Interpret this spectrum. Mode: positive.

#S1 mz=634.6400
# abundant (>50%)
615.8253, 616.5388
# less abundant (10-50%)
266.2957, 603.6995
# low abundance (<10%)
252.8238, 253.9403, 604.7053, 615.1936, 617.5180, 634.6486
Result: Ion formula probably C42H82NO2+. What was isolated is the M+2 isotope of that ion. RT 1521 s.

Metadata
Acquired on: LTQ Velos ETD
Sample: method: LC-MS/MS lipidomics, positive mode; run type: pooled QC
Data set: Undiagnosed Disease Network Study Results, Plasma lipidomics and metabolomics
